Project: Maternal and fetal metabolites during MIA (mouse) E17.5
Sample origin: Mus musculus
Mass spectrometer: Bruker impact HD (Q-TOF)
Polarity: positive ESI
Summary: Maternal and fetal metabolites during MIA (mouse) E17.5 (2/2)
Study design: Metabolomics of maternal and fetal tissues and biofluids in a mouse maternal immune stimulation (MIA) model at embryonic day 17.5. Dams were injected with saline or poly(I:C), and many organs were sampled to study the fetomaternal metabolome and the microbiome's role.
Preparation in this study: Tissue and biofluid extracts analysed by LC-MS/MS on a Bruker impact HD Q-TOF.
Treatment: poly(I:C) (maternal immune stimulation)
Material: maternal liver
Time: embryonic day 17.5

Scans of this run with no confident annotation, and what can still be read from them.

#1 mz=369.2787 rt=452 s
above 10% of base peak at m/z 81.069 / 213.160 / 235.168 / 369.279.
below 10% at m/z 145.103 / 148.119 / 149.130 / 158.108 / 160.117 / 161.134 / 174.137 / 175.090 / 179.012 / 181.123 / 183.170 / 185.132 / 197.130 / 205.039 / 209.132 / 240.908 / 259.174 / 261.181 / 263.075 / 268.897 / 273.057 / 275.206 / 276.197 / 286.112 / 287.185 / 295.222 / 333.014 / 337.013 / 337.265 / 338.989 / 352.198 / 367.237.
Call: Ion formula probably C25H37O2+.

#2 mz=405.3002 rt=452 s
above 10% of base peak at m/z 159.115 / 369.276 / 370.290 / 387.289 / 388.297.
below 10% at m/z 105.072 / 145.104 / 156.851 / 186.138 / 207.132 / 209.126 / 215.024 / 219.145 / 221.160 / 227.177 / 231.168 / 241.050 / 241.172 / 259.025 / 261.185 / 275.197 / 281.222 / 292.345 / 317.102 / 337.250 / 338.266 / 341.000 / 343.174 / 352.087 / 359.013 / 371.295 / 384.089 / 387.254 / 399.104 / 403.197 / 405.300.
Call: Likely formula C25H40O4 ([M+H]+, ion C25H41O4+).

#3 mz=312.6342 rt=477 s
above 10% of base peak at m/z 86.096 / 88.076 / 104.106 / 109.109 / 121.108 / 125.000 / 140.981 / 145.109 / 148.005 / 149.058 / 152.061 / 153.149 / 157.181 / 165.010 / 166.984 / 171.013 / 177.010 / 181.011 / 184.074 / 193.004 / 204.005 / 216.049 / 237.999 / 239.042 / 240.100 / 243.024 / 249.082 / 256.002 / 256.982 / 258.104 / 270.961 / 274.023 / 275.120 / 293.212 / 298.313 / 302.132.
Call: Small ions: 104.106 C5H14NO+, 88.076 C4H10NO+, 86.096 C5H12N+. Possible markers: 104.106 (choline).
